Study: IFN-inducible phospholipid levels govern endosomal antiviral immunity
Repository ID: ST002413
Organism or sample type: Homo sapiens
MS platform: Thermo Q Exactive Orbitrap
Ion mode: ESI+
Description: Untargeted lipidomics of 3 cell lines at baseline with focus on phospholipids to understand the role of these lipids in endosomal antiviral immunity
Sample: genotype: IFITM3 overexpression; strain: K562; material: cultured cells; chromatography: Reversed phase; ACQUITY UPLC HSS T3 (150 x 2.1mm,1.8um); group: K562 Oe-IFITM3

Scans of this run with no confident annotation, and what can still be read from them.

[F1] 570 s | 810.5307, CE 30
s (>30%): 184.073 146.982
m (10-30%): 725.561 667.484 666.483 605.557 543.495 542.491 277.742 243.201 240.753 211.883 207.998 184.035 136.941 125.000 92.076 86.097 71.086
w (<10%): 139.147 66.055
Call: By mass alone: 86.097 C5H12N+, 71.086 C5H11+. Formula: undetermined. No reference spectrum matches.

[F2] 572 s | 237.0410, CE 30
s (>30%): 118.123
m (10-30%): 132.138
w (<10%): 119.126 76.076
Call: Formula: undetermined. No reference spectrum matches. The spectrum may be mixed.

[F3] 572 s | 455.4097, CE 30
s (>30%): 129.055 [C6H9O3+] 111.044 [C6H7O2+] 101.060 [C5H9O2+] 59.061
m (10-30%): 247.127 113.085 65.074 57.071 [C4H9+] 55.055 [C4H7+]
Call: Ion C28H55O4+, likely [M+H]+ of C28H54O4; structure open. Likely class: Fatty Acyls. (p = 0.93).
Structure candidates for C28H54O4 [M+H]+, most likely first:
- 6-docosoxy-6-oxohexanoic acid, CCCCCCCCCCCCCCCCCCCCCCOC(=O)CCCCC(=O)O 0.28
- diundecyl hexanedioate, CCCCCCCCCCCOC(=O)CCCCC(=O)OCCCCCCCCCCC 0.05
- 1-O-octyl 6-O-tetradecyl hexanedioate, CCCCCCCCCCCCCCOC(=O)CCCCC(=O)OCCCCCCCC 0.04
- other 0.63

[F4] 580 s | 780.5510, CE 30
s (>30%): 184.073 146.982 [C2H5NaO4P+]
m (10-30%): 597.489 86.097 [C5H12N+]
w (<10%): 732.824 598.492 524.545 489.216 295.023 255.053 240.929 239.059 154.171 102.128 [C6H16N+] 95.086 [C7H11+] 92.078 81.071 [C6H9+] 80.051 [C5H6N+]
Call: Best ion formula, uncertain: C42H80NNaO8P+. Likely class: Glycerophospholipids. (p = 0.88)

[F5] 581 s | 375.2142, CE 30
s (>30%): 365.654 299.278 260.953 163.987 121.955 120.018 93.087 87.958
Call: Composition C17H36KO6+; not identified further. Another ion of the same compound would help confirm this. Some main peaks are unassigned, so the spectrum may be mixed.

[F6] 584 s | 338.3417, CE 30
s (>30%): 338.342 [C22H44NO+ precursor] 303.303 163.148 [C12H19+] 149.132 [C11H17+] 135.118 [C10H15+] 123.117 [C9H15+] 121.101 [C9H13+] 114.091 [C6H12NO+] 109.101 [C8H13+] 107.968 104.993 97.102 [C7H13+] 95.086 [C7H11+] 85.102 [C6H13+] 83.086 [C6H11+] 81.071 [C6H9+] 71.086 [C5H11+] 69.071 [C5H9+] 57.071 [C4H9+]
m (10-30%): 251.910 139.113 [C9H15O+] 111.117 [C8H15+] 108.005 80.949
Call: Probably FA 22:1 amide, C22H43NO, as [M+H]+. (p = 0.80)

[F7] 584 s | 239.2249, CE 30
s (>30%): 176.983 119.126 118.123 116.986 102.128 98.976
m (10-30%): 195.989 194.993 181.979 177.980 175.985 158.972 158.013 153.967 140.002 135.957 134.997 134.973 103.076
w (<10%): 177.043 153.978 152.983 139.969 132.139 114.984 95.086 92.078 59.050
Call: By mass alone: 102.128 C6H16N+. Formula: undetermined. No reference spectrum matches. The spectrum may be mixed.

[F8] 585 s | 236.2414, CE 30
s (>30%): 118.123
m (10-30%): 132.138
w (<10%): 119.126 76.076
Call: Formula: undetermined. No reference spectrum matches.

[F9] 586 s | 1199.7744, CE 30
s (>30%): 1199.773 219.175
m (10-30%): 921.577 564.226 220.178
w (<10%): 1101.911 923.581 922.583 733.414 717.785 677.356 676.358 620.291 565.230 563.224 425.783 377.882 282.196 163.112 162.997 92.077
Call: Tentatively Antioxidant 1010, CC(C)(C)c1cc(CCC(=O)OCC(COC(=O)CCc2cc(C(C)(C)C)c(O)c(C(C)(C)C)c2)(COC(=O)CCc2cc(C(C)(C)C)c(O)c(C(C)(C)C)c2)COC(=O)CCc2cc(C(C)(C)C)c(O)c(C(C)(C)C)c2)cc(C(C)(C)C)c1O (C73H108O12, [M+Na]+).

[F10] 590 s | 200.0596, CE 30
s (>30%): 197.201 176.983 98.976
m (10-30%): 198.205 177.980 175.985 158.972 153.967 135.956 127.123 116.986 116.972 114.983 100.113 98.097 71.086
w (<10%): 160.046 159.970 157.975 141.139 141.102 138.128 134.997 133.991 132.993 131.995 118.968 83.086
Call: Formula: undetermined. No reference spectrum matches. The spectrum may be mixed.

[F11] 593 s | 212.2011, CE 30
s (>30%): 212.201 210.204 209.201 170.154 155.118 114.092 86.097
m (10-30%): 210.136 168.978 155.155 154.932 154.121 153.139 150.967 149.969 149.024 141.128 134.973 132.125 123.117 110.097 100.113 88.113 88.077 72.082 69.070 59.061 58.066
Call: Ion C13H26NO+, likely [M+H]+ of C13H25NO; structure open.

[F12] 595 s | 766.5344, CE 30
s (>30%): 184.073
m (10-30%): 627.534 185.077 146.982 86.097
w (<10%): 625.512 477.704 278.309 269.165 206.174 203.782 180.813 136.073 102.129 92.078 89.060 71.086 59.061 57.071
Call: By mass alone: 102.129 C6H16N+, 89.060 C4H9O2+, 71.086 C5H11+. Formula: undetermined. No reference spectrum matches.

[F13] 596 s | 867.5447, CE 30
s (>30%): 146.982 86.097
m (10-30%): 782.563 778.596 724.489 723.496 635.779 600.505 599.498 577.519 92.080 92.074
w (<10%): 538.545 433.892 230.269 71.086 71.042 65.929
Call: By mass alone: 86.097 C5H12N+, 71.086 C5H11+. Commonly read as 86.097 (leucine or isoleucine immonium), though other structures fit. Formula: undetermined. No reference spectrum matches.

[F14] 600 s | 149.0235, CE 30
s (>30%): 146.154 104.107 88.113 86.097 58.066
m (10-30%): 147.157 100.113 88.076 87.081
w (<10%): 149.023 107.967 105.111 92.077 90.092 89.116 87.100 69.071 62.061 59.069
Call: Formula: undetermined. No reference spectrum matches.

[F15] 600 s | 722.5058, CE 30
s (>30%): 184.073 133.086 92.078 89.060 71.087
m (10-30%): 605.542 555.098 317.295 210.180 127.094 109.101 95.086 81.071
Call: By mass alone: 109.101 C8H13+, 95.086 C7H11+, 89.060 C4H9O2+, 81.071 C6H9+. Commonly read as 89.060 (polyethylene glycol unit), though other structures fit. Formula: undetermined. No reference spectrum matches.

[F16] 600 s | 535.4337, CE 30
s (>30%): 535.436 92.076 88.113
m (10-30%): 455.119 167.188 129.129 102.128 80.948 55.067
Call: By mass alone: 102.128 C6H16N+, 88.113 C5H14N+. Formula: undetermined. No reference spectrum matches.

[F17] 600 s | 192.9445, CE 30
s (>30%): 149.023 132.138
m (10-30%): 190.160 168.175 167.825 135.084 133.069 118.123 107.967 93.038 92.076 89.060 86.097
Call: Formula: undetermined. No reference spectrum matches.

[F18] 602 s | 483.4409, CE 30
s (>30%): 136.940 129.055 [C6H9O3+] 111.045 [C6H7O2+] 101.060 [C5H9O2+] 92.078 83.050 [C5H7O+]
m (10-30%): 478.880 478.798 170.068 109.971 107.967 104.017 88.113 68.988 59.061
Call: Ion C30H59O4+, likely [M+H]+ of C30H58O4; structure open. Likely class: Fatty Acyls. (p = 0.92).
Structure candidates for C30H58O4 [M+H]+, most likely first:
- 6-oxo-6-tetracosoxyhexanoic acid, CCCCCCCCCCCCCCCCCCCCCCCCOC(=O)CCCCC(=O)O 0.16
- didodecyl hexanedioate, CCCCCCCCCCCCOC(=O)CCCCC(=O)OCCCCCCCCCCCC 0.10
- other 0.74

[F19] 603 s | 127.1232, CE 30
s (>30%): 127.123 [C7H15N2+ precursor] 58.066 [C3H8N+ (loss of C4H7N)]
m (10-30%): 70.066 [C4H8N+ (loss of C3H7N)] 56.050 [C3H6N+ (loss of C4H9N)]
w (<10%): 125.108 110.097 99.081 88.113 [C5H14N+ (loss of C2HN)] 72.082 [C4H10N+ (loss of C3H5N)] 59.069
Call: Ion C7H15N2+, likely [M+H]+ of C7H14N2; structure open. (p = 0.71)
